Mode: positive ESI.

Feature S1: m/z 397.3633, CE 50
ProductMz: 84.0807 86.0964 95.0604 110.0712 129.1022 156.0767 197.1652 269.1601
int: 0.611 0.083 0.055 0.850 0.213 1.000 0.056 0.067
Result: Small ions: 156.0767 C6H10N3O2+, 129.1022 C6H13N2O+, 110.0712 C5H8N3+, 95.0604 C5H7N2+, 86.0964 C5H12N+, 84.0807 C5H10N+. No formula scored well. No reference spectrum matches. The spectrum may be mixed. Retention time: 872 s.

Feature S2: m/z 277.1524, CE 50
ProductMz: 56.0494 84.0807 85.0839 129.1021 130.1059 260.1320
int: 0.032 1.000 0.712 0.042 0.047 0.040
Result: Tentative composition C13H22N2NaO3+. Another ion of the same compound would help confirm this. Confidence 0.63. The spectrum may be mixed. Retention time: 874 s.
Peak formulas, by exact mass: 84.0807 C5H10N+; 129.1021 C6H13N2O+

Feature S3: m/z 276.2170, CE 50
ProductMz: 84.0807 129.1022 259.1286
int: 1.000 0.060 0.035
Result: Small ions: 84.0807 C5H10N+. Formula candidates: C14H30NO4+, score 0.55. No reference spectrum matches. The spectrum may be mixed. Retention time: 876 s.

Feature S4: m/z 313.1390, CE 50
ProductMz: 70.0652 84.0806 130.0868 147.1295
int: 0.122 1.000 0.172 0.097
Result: Tentative composition C14H21N2O6+. Confidence 0.84. Retention time: 876 s.
Peak formulas, by exact mass: 70.0652 C4H8N+; 84.0806 C5H10N+; 130.0868 C6H12NO2+

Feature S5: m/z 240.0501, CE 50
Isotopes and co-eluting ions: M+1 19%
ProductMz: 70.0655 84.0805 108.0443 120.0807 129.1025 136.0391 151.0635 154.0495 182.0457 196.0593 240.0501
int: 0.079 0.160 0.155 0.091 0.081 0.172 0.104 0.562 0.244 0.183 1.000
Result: C10H10NO6+; most likely C10H9NO6 as [M+H]+. No structure assigned. Confidence 0.76. Retention time: 879 s.
Peak formulas, by exact mass: 108.0443 C6H6NO+; 136.0391 C7H6NO2+; 151.0635 C8H9NO2+•; 154.0495 C7H8NO3+; 196.0593 C9H10NO4+; 240.0501 C10H10NO6+ precursor

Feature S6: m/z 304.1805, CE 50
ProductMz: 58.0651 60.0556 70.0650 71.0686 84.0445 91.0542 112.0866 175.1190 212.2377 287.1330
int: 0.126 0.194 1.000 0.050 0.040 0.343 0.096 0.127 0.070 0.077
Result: Composition C11H23N6O4+; not identified further. Likely class: Polypeptides. The selected precursor is its M+1 isotope peak. Confidence 0.97. The spectrum may be mixed. Retention time: 888 s.

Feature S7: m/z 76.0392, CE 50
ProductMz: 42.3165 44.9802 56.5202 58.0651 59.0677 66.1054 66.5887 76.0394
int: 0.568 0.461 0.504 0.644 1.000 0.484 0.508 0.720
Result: Tentative composition C2H6NO2+. Much of the strong signal is not assigned to this ion. Retention time: 890 s.

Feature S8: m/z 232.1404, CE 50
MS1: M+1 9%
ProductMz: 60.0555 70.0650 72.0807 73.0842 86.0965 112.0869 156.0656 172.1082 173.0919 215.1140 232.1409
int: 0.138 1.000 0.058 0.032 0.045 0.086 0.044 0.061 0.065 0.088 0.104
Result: [M+H]+ of C8H17N5O3; a weak lead is Arginylglycine, N=C(N)NCCCC(N)C(=O)NCC(=O)O or something close to it. Likely class: Carboxylic acids and derivatives. Confidence 0.64. Retention time: 898 s.
Ranked candidates for C8H17N5O3 [M+H]+: Arginylglycine, N=C(N)NCCCC(N)C(=O)NCC(=O)O, p=64%; other, p=36%
Peak formulas, by exact mass: 70.0650 C4H8N+; 72.0807 C4H10N+; 86.0965 C5H12N+; 112.0869 C5H10N3+; 172.1082 C7H14N3O2+; 173.0919 C7H13N2O3+; 215.1140 C8H15N4O3+; 232.1409 C8H18N5O3+ precursor

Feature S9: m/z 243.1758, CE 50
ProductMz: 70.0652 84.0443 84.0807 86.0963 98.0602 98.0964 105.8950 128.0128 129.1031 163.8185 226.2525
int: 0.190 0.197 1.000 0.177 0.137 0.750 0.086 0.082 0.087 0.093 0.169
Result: No formula scored well. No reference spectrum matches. The spectrum may be mixed. Retention time: 909 s.

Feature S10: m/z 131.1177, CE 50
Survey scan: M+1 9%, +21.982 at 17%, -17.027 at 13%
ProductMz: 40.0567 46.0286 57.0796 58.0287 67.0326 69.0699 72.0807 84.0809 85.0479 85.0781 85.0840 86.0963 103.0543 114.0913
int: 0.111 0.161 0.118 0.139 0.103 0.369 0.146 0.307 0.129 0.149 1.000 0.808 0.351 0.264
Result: C6H15N2O+; most likely C6H14N2O as [M+H]+. No structure assigned. Likely class: Carboxylic acids and derivatives. Confidence 0.94. Retention time: 915 s.
Ranked candidates for C6H14N2O [M+H]+: N-(5-aminopentyl)formamide, NCCCCCNC=O, p=45%; other, p=55%
Peak formulas, by exact mass: 46.0286 CH4NO+; 58.0287 C2H4NO+; 69.0699 C5H9+; 72.0807 C4H10N+; 84.0809 C5H10N+; 86.0963 C5H12N+; 114.0913 C6H12NO+

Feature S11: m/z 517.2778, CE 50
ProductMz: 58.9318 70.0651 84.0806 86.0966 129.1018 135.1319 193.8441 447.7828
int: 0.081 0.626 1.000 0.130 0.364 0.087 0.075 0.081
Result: Small ions: 129.1018 C6H13N2O+, 86.0966 C5H12N+, 84.0806 C5H10N+, 70.0651 C4H8N+. No formula scored well. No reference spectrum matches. The spectrum may be mixed. Retention time: 935 s.

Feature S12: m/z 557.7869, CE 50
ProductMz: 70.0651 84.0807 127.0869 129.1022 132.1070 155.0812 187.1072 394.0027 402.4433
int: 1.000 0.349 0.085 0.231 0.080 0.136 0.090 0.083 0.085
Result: Small ions: 155.0812 C7H11N2O2+, 129.1022 C6H13N2O+, 127.0869 C6H11N2O+, 84.0807 C5H10N+, 70.0651 C4H8N+. No formula scored well. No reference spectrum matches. The spectrum may be mixed. Retention time: 936 s.

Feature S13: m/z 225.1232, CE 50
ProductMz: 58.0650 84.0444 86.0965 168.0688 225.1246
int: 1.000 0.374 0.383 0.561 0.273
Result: Composition C11H17N2O3+; not identified further. This scan alone may not settle the call. Confidence 0.96. The spectrum may be mixed. Retention time: 941 s.
Peak formulas, by exact mass: 58.0650 C3H8N+; 84.0444 C4H6NO+; 86.0965 C5H12N+; 225.1246 C11H17N2O3+ precursor

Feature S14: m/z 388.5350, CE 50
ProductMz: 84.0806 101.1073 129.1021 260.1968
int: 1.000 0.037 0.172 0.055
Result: Small ions: 129.1021 C6H13N2O+, 84.0806 C5H10N+. No formula scored well. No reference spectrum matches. The spectrum may be mixed. Retention time: 943 s.

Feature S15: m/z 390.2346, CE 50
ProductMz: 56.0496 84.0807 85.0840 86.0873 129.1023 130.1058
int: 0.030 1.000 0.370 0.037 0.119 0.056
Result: [M+H]+ of C16H31N5O6; a weak lead is aspartyllysyllysine, NCCCCC(NC(=O)C(CCCCN)NC(=O)C(N)CC(=O)O)C(=O)O or something close to it. Confidence 0.51. The spectrum may be mixed. Retention time: 947 s.
Peak formulas, by exact mass: 84.0807 C5H10N+; 129.1023 C6H13N2O+

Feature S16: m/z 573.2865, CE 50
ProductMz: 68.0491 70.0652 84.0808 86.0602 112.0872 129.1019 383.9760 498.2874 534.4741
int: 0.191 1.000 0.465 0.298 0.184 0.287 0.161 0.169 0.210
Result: Tentative composition C24H41N6O10+. Confidence 0.58. The spectrum may be mixed. Retention time: 949 s.
Peak formulas, by exact mass: 68.0491 C4H6N+; 70.0652 C4H8N+; 84.0808 C5H10N+; 86.0602 C4H8NO+; 112.0872 C5H10N3+; 129.1019 C6H13N2O+

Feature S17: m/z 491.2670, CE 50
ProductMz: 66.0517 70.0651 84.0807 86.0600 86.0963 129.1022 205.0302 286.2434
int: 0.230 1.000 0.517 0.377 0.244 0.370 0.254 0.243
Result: Small ions: 129.1022 C6H13N2O+, 86.0963 C5H12N+, 86.0600 C4H8NO+, 84.0807 C5H10N+, 70.0651 C4H8N+. No formula scored well. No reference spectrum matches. Retention time: 950 s.

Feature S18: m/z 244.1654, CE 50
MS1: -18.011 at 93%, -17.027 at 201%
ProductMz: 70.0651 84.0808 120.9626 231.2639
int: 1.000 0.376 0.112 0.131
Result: C11H22N3O3+; most likely C11H21N3O3 as [M+H]+. No structure assigned. Likely class: Carboxylic acids and derivatives. Confidence 0.71. Retention time: 959 s.
Ranked candidates for C11H21N3O3 [M+H]+: prolyllysine, NCCCCC(NC(=O)C1CCCN1)C(=O)O, p=44%; other, p=56%
Peak formulas, by exact mass: 70.0651 C4H8N+; 84.0808 C5H10N+

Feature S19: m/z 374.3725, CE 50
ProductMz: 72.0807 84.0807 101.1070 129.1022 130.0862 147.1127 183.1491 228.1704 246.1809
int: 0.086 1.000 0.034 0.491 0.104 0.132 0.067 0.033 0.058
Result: Small ions: 147.1127 C6H15N2O2+, 130.0862 C6H12NO2+, 129.1022 C6H13N2O+, 84.0807 C5H10N+, 72.0807 C4H10N+. No formula scored well. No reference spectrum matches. The spectrum may be mixed. Retention time: 961 s.

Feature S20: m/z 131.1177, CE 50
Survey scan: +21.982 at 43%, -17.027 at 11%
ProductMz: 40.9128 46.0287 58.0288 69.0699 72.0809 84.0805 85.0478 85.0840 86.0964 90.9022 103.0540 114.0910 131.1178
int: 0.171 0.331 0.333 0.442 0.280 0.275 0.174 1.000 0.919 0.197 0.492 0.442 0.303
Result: C6H15N2O+; most likely C6H14N2O as [M+H]+. No structure assigned. Likely class: Carboxylic acids and derivatives. Confidence 0.95. Retention time: 962 s.
Ranked candidates for C6H14N2O [M+H]+: N-(5-aminopentyl)formamide, NCCCCCNC=O, p=45%; other, p=55%
Peak formulas, by exact mass: 46.0287 CH4NO+; 58.0288 C2H4NO+; 69.0699 C5H9+; 72.0809 C4H10N+; 84.0805 C5H10N+; 86.0964 C5H12N+; 114.0910 C6H12NO+; 131.1178 C6H15N2O+ precursor

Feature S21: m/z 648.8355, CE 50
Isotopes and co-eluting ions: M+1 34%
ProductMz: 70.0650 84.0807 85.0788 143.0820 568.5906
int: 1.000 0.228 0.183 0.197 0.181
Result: Small ions: 84.0807 C5H10N+, 70.0650 C4H8N+. No formula scored well. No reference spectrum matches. Retention time: 964 s.

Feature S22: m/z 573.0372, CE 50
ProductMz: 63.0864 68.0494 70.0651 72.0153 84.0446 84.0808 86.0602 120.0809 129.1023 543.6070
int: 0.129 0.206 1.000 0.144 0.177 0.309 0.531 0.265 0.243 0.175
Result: Small ions: 129.1023 C6H13N2O+, 120.0809 C8H10N+, 86.0602 C4H8NO+, 84.0808 C5H10N+, 84.0446 C4H6NO+, 70.0651 C4H8N+, 68.0494 C4H6N+. No formula scored well. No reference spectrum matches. The spectrum may be mixed. Retention time: 968 s.

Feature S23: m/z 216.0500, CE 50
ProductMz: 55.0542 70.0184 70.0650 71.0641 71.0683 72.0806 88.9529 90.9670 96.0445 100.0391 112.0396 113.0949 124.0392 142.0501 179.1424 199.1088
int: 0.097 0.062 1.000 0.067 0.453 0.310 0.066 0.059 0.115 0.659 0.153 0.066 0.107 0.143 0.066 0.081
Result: Tentative composition C8H10NO6+. Confidence 0.53. The spectrum may be mixed. Retention time: 971 s.
Ranked candidates for C8H9NO6 [M+H]+: 2-(2,5-dihydroxypyrrol-1-yl)butanedioic acid, O=C(O)CC(C(=O)O)n1c(O)ccc1O, p=20%; other, p=80%
Peak formulas, by exact mass: 55.0542 C4H7+; 70.0650 C4H8N+; 96.0445 C5H6NO+; 100.0391 C4H6NO2+; 112.0396 C5H6NO2+; 124.0392 C6H6NO2+; 142.0501 C6H8NO3+

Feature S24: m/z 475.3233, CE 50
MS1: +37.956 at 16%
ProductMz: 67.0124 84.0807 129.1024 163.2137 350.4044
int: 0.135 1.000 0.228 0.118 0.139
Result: Small ions: 129.1024 C6H13N2O+, 84.0807 C5H10N+. Formula candidates: C21H43N6O6+, score 0.16. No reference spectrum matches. Retention time: 995 s.

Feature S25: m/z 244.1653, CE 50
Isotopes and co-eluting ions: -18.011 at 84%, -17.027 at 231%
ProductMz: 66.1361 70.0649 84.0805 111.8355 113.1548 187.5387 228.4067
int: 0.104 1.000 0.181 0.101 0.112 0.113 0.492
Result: C11H22N3O3+; most likely C11H21N3O3 as [M+H]+. No structure assigned. Likely class: Carboxylic acids and derivatives. Confidence 0.72. Retention time: 996 s.
Ranked candidates for C11H21N3O3 [M+H]+: prolyllysine, NCCCCC(NC(=O)C1CCCN1)C(=O)O, p=28%; N6-Prolyl-Lysine, NC(CCCCNC(=O)C1CCCN1)C(=O)O, p=5%; other, p=67%
Peak formulas, by exact mass: 70.0649 C4H8N+; 84.0805 C5H10N+

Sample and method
Instrument: Thermo Orbitrap Exploris 240
Run type: pooled QC
Run details: material: Bacterial cells
Study: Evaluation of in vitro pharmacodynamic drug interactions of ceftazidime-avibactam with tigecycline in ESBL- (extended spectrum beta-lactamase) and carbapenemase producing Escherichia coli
